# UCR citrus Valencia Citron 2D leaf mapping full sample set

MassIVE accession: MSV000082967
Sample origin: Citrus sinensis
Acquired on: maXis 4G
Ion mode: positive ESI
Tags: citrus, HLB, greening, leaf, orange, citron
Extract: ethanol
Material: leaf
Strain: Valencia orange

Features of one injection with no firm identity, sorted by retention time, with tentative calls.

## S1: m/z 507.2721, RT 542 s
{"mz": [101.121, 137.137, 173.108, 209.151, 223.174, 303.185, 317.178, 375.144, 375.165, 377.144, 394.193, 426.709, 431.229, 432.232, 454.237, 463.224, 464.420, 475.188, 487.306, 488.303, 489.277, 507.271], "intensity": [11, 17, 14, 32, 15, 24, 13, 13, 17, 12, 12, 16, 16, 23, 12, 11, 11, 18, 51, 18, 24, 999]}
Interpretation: Tentative composition C29H40NaO6+. Another ion of the same compound would help confirm this.

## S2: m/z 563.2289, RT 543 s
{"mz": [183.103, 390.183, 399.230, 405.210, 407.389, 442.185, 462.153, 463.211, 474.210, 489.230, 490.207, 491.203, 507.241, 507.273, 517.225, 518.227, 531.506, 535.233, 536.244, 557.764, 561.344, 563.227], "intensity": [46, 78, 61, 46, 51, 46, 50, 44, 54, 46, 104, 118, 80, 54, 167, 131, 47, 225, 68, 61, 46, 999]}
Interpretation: Tentative composition C33H31N4O5+.
Fragment ions: 563.227: precursor | 535.233: C32H31N4O4+ loss of CO | 517.225: C32H29N4O3+ loss of CH2O2 | 507.241: C31H31N4O3+ loss of C2O2 | 491.203: C30H27N4O3+ loss of C3H4O2 | 490.207: C31H28N3O3+ loss of C2H3NO2 | 489.230: C31H29N4O2+ loss of C2H2O3 | 463.211: C29H27N4O2+ loss of C4H4O3

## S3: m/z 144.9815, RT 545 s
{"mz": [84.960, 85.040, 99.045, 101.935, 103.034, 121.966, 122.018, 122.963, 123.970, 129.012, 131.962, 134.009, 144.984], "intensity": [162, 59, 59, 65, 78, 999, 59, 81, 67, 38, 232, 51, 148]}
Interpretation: Reads as inorganic or metal-containing ion.

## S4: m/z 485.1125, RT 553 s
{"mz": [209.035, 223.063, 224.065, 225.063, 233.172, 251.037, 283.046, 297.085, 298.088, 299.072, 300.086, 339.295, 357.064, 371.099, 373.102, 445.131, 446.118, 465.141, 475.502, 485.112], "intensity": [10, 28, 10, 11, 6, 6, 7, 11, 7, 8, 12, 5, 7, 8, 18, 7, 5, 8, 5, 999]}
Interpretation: Tentative composition C23H21F3N2NaO3S+. Another ion of the same compound would help confirm this.

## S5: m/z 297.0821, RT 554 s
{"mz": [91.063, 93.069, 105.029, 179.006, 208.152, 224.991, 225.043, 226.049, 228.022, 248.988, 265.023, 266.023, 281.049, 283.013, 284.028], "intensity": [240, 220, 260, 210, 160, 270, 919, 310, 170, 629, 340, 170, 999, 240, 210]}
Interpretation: Reads as siloxane background ion. This scan alone may not settle the call.

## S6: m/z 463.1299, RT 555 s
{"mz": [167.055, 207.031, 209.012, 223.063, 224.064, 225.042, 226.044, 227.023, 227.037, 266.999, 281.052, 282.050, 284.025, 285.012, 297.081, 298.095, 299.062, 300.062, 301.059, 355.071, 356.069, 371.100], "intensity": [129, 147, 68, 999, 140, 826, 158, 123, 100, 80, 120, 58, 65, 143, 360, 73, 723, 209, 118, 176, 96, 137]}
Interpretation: No formula scored well. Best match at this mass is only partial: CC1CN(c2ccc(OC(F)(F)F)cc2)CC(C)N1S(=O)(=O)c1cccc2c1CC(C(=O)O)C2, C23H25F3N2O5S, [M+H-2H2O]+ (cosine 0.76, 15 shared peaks).

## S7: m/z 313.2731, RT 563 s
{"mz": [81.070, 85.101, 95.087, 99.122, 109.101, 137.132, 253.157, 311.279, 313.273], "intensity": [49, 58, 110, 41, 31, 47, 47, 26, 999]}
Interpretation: The ion is C19H37O3+.

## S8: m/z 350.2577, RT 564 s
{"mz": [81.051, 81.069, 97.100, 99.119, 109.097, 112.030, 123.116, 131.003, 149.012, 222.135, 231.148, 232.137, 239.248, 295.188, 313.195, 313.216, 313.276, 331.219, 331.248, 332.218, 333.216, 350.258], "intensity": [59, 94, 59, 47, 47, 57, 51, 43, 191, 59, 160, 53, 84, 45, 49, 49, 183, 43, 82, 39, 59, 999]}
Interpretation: Low-mass fragments fit 97.100 C7H13+. No formula scored well. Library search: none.

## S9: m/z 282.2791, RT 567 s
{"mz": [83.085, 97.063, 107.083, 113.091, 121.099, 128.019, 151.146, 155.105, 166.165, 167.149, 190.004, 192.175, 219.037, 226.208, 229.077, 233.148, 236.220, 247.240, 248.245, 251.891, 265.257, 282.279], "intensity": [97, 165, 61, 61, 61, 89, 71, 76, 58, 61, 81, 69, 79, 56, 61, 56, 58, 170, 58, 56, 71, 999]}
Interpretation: The ion is C18H36NO+.

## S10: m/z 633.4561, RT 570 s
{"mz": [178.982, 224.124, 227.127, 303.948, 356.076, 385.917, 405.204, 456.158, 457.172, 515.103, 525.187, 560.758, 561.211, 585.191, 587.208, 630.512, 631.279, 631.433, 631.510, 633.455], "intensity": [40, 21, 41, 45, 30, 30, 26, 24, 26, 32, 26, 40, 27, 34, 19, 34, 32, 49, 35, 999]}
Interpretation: Tentative composition C32H66NaO10+. Another ion of the same compound would help confirm this.

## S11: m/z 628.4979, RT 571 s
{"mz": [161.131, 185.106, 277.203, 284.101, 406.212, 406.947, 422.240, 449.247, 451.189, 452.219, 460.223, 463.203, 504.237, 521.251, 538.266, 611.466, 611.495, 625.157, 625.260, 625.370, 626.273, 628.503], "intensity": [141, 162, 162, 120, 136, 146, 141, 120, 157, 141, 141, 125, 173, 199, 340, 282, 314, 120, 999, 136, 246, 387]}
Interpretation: Tentative composition C32H70NO10+. This scan alone may not settle the call. Some main peaks are unassigned, so the spectrum may be mixed.

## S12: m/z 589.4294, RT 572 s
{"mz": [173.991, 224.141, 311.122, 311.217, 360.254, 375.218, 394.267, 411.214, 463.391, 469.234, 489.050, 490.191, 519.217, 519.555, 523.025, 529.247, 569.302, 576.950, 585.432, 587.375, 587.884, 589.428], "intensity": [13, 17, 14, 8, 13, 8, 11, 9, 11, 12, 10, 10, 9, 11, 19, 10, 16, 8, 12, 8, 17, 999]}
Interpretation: Tentative composition C30H62NaO9+. Another ion of the same compound would help confirm this.

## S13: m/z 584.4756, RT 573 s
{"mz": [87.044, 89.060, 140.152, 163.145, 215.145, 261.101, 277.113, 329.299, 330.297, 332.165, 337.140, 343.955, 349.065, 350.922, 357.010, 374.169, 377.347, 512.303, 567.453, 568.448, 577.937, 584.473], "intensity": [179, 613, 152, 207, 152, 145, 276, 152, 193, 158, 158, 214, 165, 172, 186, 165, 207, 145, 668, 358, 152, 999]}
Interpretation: Tentative composition C30H66NO9+. This scan alone may not settle the call.

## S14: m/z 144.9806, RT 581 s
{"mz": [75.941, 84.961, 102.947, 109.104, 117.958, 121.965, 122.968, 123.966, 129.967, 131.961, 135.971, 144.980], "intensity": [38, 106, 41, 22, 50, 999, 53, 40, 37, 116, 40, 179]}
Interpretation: Reads as inorganic or metal-containing ion.

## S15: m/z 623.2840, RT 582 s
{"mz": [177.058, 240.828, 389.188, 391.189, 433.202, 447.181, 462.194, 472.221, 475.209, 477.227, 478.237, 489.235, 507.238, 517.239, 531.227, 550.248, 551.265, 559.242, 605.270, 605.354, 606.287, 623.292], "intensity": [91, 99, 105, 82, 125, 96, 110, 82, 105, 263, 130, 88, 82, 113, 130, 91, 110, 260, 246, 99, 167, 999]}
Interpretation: Precursor loses H2O to 605.270, C6H10O4 to 477.227. Ranked ion formulas (unconfirmed): C33H40FN4O7+ (score 0.88, explains 87%). If right, neutral C33H39FN4O7, [M+H]+. Assuming C33H40FN4O7+: fragment formulas: 605.270 C33H38FN4O6+, 559.242 C32H35N2O7+, 550.248 C30H36N3O7+. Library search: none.

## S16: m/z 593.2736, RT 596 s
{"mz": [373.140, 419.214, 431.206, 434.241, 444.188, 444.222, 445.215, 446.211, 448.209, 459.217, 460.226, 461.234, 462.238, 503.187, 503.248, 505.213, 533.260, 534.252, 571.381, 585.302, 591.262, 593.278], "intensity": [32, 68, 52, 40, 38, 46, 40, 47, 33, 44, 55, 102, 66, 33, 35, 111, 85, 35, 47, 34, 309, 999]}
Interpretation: Tentative composition C35H37N4O5+. This scan alone may not settle the call.
Fragment ions: 593.278: precursor | 503.187: C33H27O5+ loss of C2H10N4 | 461.234: C30H29N4O+ loss of C5H8O4 | 460.226: C32H30NO2+ loss of C3H7N3O3 | 448.209: C27H30NO5+ loss of C8H7N3 | 446.211: C31H28NO2+ loss of C4H9N3O3 | 445.215: C32H29O2+ loss of C3H8N4O3 | 444.188: C26H26N3O4+ loss of C9H11NO | 434.241: C26H32N3O3+ loss of C9H5NO2 | 431.206: C25H27N4O3+ loss of C10H10O2 | 373.140: C24H21O4+

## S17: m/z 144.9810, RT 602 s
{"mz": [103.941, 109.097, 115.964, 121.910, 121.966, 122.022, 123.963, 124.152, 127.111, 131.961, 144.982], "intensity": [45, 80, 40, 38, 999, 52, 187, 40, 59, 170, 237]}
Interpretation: Tentative composition C2H7ClO3P+. This scan alone may not settle the call. Some main peaks are unassigned, so the spectrum may be mixed.

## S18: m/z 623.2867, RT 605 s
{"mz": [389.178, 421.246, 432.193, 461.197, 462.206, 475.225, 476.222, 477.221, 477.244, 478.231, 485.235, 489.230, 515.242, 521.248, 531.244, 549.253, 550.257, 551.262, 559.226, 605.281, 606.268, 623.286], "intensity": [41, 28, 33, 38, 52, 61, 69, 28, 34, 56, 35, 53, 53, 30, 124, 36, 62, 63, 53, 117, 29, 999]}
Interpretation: Tentative composition C36H39N4O6+. This scan alone may not settle the call.
Chance of each structure for C36H38N4O6 [M+H]+: 0.09 COC(=O)CCC1=C(C)c2cc3[nH]c(cc4[nH]c(cc5nc(cc1n2)C(CCC(=O)OC)=C5C)c(C1CO1)c4C)c(C1CO1)c3C | 0.08 COC(=O)CCc1c(C)c2cc3nc(cc4nc(cc5[nH]c(cc1[nH]2)c(CCC(=O)OC)c5C)C(CC=O)=C4C)C(CC=O)=C3C | 0.83 something else
Fragment ions: 623.286: precursor | 551.262: C33H35N4O4+ loss of C3H4O2 | 550.257: C35H36NO5+ loss of CH3N3O | 549.253: C33H33N4O4+ loss of C3H6O2 | 531.244: C31H35N2O6+ loss of C5H4N2 | 478.231: C27H32N3O5+ loss of C9H7NO | 477.244: C33H33O3+ loss of C3H6N4O3 | 476.222: C32H30NO3+ loss of C4H9N3O3 | 462.206: C31H28NO3+ loss of C5H11N3O3

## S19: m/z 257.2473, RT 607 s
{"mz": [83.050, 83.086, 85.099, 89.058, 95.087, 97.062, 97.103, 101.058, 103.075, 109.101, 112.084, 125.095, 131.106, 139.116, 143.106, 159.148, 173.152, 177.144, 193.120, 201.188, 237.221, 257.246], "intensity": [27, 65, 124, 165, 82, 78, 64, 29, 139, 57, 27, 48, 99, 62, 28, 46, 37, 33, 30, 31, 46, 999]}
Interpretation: The ion is C16H33O2+.

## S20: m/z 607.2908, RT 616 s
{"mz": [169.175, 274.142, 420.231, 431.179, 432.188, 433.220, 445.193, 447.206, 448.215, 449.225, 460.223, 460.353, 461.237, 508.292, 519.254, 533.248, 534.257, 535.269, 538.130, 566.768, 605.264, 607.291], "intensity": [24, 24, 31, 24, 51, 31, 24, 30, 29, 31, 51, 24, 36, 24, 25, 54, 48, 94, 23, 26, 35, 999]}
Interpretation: Tentative composition C36H39N4O5+. This scan alone may not settle the call.
Chance of each structure for C36H38N4O5 [M+H]+: 0.15 C=CC1=C(C)C2=NC1=CC1=NC(=CC3=NC(=Cc4[nH]c(c(=C(C)O)c4C)=C2)C(C)=C3CCC(=O)OC)C(CCC(=O)OC)=C1C | 0.13 C=CC1=C(C)C2=NC1=Cc1[nH]c(c(=C(C)O)c1C)=CC1=NC(=CC3=NC(=C2)C(C)=C3CCC(=O)OC)C(CCC(=O)OC)=C1C | 0.08 C=Cc1c(C)c2cc3[nH]c(c(C)c3C=C)c(=O)c3nc(cc4[nH]c(cc1[nH]2)c(C)c4CCC(=O)OC)C(CCC(=O)OC)=C3C | 0.07 C=Cc1c(C)c2cc3nc(cc4[nH]c(cc5nc(cc1[nH]2)C1(C)OC51C=C)c(C)c4CCC(=O)OC)C(CCC(=O)OC)=C3C | 0.04 C=CC1=C(C)C2=NC1=CC1=C(O)C(C)(C=C)C(=CC3=NC(=CC4=NC(=C2)C(C)=C4CCC(=O)OC)C(CCC(=O)OC)=C3C)N1 | 0.53 something else
Fragment ions: 607.291: precursor | 535.269: C33H35N4O3+ loss of C3H4O2 | 508.292: C33H38N3O2+ loss of C3HNO3 | 433.220: C25H29N4O3+ loss of C11H10O2 | 432.188: C25H26N3O4+ loss of C11H13NO | 431.179: C34H23+ loss of C2H16N4O5 | 420.231: C30H30NO+ loss of C6H9N3O4 | 274.142: C16H20NO3+

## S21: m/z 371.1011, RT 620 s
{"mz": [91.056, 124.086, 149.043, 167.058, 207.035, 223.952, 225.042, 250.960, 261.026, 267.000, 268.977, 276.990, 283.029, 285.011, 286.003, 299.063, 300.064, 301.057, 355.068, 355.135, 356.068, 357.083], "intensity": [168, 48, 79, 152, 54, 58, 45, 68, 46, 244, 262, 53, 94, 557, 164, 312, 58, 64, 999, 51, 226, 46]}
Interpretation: Reads as siloxane background ion.

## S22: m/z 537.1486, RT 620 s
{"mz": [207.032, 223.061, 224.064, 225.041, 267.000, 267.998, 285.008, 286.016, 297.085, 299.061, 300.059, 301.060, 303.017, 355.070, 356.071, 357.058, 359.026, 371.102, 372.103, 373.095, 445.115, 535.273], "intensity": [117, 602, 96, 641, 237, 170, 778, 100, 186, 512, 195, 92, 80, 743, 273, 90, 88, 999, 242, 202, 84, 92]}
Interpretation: Reads as siloxane background ion.
